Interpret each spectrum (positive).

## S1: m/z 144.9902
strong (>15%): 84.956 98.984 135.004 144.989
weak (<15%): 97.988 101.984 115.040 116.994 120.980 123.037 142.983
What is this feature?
Likely inorganic or metal-containing ion. RT 12 s.

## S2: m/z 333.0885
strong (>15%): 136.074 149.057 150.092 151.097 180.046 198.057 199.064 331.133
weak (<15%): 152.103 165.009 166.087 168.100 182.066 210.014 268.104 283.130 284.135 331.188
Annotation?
Tentative formulas, best first: C16H17N2O4S+, score 0.15. RT 143 s.

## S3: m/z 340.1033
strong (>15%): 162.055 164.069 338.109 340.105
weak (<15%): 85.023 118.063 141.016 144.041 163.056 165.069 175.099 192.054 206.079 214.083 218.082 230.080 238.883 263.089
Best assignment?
Likely formula C15H17NO8 ([M+H]+, ion C15H18NO8+). Likely class: Organooxygen compounds. A better scan would help confirm this. RT 144 s.
Peak formulas, by exact mass: 162.055: C9H8NO2+; 164.069: C9H10NO2+; 165.069: C13H9+; 340.105: C15H18NO8+ (precursor)

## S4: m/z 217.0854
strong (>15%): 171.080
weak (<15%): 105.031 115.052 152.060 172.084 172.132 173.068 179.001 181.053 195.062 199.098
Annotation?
Likely formula C13H12O3 ([M+H]+, ion C13H13O3+). A better scan would help confirm this. RT 167 s.
Structure candidates for C13H12O3 [M+H]+, most likely first: 2-(naphthalen-2-yloxy)propanoic acid, CC(Oc1ccc2ccccc2c1)C(=O)O 0.28; spiro[cyclopentane-1,4'-isochromene]-1',3'-dione, O=C1OC(=O)C2(CCCC2)c2ccccc21 0.03; none of these 0.69
Peak formulas, by exact mass: 115.052: C9H7+; 171.080: C12H11O+ (CH2O2 lost)

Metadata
Organism: Homo sapiens
Instrument: maXis
Sample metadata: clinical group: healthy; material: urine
Study: DrugMetabolism
Tags: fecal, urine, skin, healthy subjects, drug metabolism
